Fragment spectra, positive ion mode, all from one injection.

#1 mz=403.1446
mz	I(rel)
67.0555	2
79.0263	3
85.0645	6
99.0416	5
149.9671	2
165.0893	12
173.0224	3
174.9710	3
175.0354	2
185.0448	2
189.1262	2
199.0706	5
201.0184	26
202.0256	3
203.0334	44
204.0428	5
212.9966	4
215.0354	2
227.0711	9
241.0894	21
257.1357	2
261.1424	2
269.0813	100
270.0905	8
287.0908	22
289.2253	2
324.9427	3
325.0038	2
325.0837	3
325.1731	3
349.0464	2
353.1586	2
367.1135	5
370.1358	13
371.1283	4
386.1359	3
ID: Tentative formulas, best first: C19H23N4O4S+ (score 0.16, explains 86%). Losses from the precursor: C6H10O5 to 241.0894. Observed at 6.7 min.

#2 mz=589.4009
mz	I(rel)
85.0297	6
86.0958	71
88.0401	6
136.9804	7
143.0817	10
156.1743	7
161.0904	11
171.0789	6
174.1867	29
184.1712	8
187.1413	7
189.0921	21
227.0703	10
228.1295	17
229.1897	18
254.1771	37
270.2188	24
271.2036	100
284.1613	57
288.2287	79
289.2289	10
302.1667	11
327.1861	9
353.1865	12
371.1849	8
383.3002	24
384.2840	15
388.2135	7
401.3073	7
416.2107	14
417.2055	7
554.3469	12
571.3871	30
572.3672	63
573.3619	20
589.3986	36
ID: Tentative formulas, best first: C32H53N4O6+ (score 0.14, explains 93%). Losses from the precursor: H2O to 571.3871. Fragments with one fitting formula: 174.1867 C10H24NO+, 156.1743 C10H22N+, 86.0958 C5H12N+. Observed at 6.7 min.

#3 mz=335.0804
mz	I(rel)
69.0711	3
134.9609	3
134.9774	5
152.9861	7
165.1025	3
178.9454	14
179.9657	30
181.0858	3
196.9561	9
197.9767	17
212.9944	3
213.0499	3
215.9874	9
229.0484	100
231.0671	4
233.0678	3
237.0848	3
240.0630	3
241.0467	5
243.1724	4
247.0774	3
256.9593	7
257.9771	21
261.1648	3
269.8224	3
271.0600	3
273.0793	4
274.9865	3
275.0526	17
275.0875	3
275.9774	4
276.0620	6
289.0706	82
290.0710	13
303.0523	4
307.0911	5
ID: Ion formula probably C16H16ClN2O4+. A better scan would help confirm this. Observed at 6.8 min.

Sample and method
Mass spectrometer: Maxis II HD Bruker q-TOF
Study design: A spectral library dataset of NIH natural products plate 15 acquired with different MS/MS precursor filtering (isolation) windows from 0.5 to 10 Da. The design tests how window width affects acquisition; blanks are included.
Preparation in this study: Natural product library plate 15 injected at 5 or 10 uL; Bruker Maxis II HD q-TOF, data-dependent MS/MS with varied filtering windows.
Material: NIH natural products library plate 15
Method: filtering window 2 Da
Data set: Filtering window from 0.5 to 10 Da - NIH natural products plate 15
Keywords: Spectral libraries, Filtering windows, NIH
